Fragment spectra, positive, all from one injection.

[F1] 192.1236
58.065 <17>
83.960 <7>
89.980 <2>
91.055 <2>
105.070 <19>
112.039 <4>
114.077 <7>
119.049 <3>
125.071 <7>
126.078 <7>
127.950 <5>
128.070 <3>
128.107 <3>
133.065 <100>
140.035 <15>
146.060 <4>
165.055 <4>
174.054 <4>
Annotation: Best ion formula, uncertain: C8H18NO4+. The call may need more than this one scan. Retention 9.1 min.

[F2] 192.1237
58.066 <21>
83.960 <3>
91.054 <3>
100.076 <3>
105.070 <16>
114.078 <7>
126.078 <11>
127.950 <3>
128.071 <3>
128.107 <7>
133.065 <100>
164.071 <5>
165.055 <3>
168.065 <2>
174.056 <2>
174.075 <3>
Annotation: Best ion formula, uncertain: C8H18NO4+. The call may need more than this one scan. Retention 9.0 min.

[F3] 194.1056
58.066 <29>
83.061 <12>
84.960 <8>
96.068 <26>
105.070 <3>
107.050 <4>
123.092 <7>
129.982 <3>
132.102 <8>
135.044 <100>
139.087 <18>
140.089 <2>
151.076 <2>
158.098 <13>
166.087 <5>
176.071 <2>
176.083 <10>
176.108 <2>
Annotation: By mass alone: 139.087 C7H11N2O+, 123.092 C7H11N2+, 83.061 C4H7N2+, 58.066 C3H8N+. Retention 9.0 min.

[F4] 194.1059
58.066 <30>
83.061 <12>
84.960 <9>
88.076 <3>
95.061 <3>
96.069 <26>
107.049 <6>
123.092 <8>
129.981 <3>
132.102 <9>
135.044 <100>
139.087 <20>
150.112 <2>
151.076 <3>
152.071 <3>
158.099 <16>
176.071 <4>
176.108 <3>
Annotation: By mass alone: 139.087 C7H11N2O+, 123.092 C7H11N2+, 83.061 C4H7N2+, 58.066 C3H8N+. Retention 9.2 min.

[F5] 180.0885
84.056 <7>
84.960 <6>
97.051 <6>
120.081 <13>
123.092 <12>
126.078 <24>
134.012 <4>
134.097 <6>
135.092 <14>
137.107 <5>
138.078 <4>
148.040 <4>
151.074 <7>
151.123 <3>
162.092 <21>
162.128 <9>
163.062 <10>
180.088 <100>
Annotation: Mass differences fit NH3 to 163.062, C2H2O to 138.078. By mass alone: 163.062 C7H7N4O+, 138.078 C5H8N5+, 135.092 C8H11N2+, 134.097 C9H12N+, 123.092 C7H11N2+, 120.081 C8H10N+, 97.051 C3H5N4+, 84.056 C3H6N3+. Retention 9.2 min.

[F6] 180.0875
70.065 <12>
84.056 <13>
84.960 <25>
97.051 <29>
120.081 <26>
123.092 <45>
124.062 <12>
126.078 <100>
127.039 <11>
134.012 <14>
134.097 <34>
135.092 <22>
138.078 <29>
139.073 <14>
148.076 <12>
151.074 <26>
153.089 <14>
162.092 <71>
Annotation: By mass alone: 138.078 C5H8N5+, 97.051 C3H5N4+, 84.056 C3H6N3+, 70.065 C4H8N+. Retention 8.9 min.

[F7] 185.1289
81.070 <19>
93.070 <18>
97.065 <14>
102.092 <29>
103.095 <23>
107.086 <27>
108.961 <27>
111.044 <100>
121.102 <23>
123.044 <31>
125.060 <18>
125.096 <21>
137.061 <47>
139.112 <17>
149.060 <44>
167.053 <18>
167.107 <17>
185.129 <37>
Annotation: Best ion formula, uncertain: C9H17N2O2+. Retention 9.1 min.

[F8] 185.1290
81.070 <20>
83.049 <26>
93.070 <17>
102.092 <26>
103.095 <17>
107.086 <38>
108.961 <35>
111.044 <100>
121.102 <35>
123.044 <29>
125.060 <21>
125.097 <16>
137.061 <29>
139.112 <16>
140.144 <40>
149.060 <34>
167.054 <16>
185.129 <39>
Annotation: Best ion formula, uncertain: C9H17N2O2+. This scan alone may not settle the call. Confidence 0.87. Retention 9.3 min.
Fragment ions: m/z 81.070 C6H9+ (C3H8N2O2 lost) | m/z 83.049 C5H7O+ (C4H10N2O lost) | m/z 93.070 C7H9+ (C2H8N2O2 lost) | m/z 102.092 C5H12NO+ (C4H5NO lost) | m/z 107.086 C8H11+ (CH6N2O2 lost) | m/z 111.044 C6H7O2+ (C3H10N2 lost) | m/z 125.060 C7H9O2+ (C2H8N2 lost) | m/z 125.097 C8H13O+ (CH4N2O lost) | m/z 185.129 C9H17N2O2+ precursor

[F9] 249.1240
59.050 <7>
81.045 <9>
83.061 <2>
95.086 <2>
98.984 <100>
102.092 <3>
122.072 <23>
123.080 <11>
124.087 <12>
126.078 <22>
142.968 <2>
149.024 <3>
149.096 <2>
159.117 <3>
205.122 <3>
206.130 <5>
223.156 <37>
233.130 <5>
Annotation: By mass alone: 124.087 C6H10N3+, 81.045 C4H5N2+, 59.050 C3H7O+. Retention 9.3 min.

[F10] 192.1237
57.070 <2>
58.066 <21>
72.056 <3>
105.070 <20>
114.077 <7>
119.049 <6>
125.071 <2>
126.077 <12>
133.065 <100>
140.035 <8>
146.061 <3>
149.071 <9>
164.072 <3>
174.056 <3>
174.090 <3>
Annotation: Best ion formula, uncertain: C8H18NO4+. The call may need more than this one scan. Retention 9.0 min.

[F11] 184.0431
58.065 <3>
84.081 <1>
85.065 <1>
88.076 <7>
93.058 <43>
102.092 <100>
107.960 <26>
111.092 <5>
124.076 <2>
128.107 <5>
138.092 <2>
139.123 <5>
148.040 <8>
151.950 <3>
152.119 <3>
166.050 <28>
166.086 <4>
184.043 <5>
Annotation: Unknown. Retention 9.0 min.

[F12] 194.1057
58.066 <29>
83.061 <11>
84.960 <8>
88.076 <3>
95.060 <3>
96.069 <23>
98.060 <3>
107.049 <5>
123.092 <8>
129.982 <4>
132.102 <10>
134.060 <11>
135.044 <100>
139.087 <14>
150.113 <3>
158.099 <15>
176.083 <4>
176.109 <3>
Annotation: By mass alone: 139.087 C7H11N2O+, 123.092 C7H11N2+, 83.061 C4H7N2+, 58.066 C3H8N+. Retention 9.1 min.

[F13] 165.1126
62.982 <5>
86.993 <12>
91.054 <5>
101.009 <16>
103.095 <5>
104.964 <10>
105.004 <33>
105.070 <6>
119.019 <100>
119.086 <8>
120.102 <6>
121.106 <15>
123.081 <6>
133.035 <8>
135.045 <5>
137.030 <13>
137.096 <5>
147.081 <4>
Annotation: Best ion formula, uncertain: C7H17O4+. The call may need more than this one scan. Some main peaks are unassigned, so the spectrum may be mixed. Retention 9.0 min.

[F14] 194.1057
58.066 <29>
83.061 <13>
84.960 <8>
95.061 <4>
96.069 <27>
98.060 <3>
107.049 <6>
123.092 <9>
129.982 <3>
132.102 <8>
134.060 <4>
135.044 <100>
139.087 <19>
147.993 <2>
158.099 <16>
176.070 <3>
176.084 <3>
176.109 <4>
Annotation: By mass alone: 139.087 C7H11N2O+, 123.092 C7H11N2+, 83.061 C4H7N2+, 58.066 C3H8N+. Retention 9.2 min.

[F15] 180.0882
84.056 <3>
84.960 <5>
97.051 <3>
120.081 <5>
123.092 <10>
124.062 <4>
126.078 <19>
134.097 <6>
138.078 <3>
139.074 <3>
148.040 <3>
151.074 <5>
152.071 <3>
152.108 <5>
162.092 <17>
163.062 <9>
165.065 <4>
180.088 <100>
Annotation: Best ion formula, uncertain: C7H10N5O+. The call may need more than this one scan. Retention 9.2 min.

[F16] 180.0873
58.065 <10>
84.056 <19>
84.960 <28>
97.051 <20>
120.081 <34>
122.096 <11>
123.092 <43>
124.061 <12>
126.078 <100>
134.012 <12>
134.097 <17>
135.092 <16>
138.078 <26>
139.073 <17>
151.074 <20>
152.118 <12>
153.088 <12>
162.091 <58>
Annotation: By mass alone: 138.078 C5H8N5+, 97.051 C3H5N4+, 84.056 C3H6N3+, 58.065 C3H8N+. Retention 9.1 min.

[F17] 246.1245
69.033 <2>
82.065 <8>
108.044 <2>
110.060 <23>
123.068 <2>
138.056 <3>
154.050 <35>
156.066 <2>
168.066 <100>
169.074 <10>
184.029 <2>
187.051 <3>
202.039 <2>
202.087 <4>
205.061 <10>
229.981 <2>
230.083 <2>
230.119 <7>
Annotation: The ion is C13H16N3O2+. This scan alone may not settle the call. Some main peaks are unassigned, so the spectrum may be mixed. Retention 9.0 min.

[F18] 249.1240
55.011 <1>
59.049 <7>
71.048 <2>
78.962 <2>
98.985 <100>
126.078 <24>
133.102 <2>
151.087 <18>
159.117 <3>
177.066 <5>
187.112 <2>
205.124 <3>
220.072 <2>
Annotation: By mass alone: 151.087 C8H11N2O+, 59.049 C3H7O+. Retention 9.0 min.

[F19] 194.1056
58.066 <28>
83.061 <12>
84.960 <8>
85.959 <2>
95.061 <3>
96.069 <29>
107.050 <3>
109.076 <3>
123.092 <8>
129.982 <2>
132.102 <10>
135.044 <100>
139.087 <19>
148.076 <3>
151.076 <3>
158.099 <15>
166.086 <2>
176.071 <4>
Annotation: By mass alone: 139.087 C7H11N2O+, 123.092 C7H11N2+, 83.061 C4H7N2+, 58.066 C3H8N+. Retention 9.3 min.

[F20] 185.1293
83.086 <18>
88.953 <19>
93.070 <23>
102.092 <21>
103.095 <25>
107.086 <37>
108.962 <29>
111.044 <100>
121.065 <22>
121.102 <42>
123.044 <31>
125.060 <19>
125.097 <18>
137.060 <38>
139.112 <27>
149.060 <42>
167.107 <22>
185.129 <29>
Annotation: Best ion formula, uncertain: C9H17N2O2+. Confidence 0.89. Retention 9.2 min.
Fragment ions: m/z 83.086 C6H11+ (C3H6N2O2 lost) | m/z 93.070 C7H9+ (C2H8N2O2 lost) | m/z 102.092 C5H12NO+ (C4H5NO lost) | m/z 107.086 C8H11+ (CH6N2O2 lost) | m/z 111.044 C6H7O2+ (C3H10N2 lost) | m/z 121.065 C8H9O+ (CH8N2O lost) | m/z 125.060 C7H9O2+ (C2H8N2 lost) | m/z 125.097 C8H13O+ (CH4N2O lost) | m/z 185.129 C9H17N2O2+ precursor

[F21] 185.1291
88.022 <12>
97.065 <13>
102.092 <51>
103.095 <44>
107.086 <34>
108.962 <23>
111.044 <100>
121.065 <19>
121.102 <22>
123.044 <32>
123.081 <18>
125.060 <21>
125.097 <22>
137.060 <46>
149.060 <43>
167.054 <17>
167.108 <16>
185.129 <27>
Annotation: Best ion formula, uncertain: C9H17N2O2+. Confidence 0.89. Retention 9.0 min.
Fragment ions: m/z 97.065 C6H9O+ (C3H8N2O lost) | m/z 102.092 C5H12NO+ (C4H5NO lost) | m/z 107.086 C8H11+ (CH6N2O2 lost) | m/z 111.044 C6H7O2+ (C3H10N2 lost) | m/z 121.065 C8H9O+ (CH8N2O lost) | m/z 123.081 C8H11O+ (CH6N2O lost) | m/z 125.060 C7H9O2+ (C2H8N2 lost) | m/z 125.097 C8H13O+ (CH4N2O lost) | m/z 185.129 C9H17N2O2+ precursor

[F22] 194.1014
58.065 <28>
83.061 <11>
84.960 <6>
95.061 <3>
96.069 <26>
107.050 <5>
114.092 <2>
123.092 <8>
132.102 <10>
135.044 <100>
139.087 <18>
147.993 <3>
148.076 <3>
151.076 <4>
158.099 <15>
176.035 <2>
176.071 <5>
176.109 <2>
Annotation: By mass alone: 132.102 C6H14NO2+, 83.061 C4H7N2+, 58.065 C3H8N+. Retention 9.0 min.

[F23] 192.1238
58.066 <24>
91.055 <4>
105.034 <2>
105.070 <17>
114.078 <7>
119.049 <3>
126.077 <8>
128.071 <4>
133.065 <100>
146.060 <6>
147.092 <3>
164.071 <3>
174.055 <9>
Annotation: Best ion formula, uncertain: C8H18NO4+. The call may need more than this one scan. Retention 9.2 min.

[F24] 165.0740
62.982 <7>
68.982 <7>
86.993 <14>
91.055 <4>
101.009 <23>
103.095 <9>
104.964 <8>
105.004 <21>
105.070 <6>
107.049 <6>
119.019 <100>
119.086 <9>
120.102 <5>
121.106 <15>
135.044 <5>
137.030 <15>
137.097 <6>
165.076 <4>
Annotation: By mass alone: 119.086 C9H11+, 105.070 C8H9+. Retention 9.1 min.

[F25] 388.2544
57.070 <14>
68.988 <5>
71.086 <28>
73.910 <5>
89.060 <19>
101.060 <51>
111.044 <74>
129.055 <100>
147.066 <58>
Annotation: Likely magnesium adduct ion: MgC18H38NO6+. Confidence 0.58. Retention 9.3 min.

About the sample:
Instrument: Q Exactive
Preparation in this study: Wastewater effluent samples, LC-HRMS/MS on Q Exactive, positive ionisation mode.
Material: wastewater effluent
Method: positive mode LC-MS/MS Q Exactive
Title: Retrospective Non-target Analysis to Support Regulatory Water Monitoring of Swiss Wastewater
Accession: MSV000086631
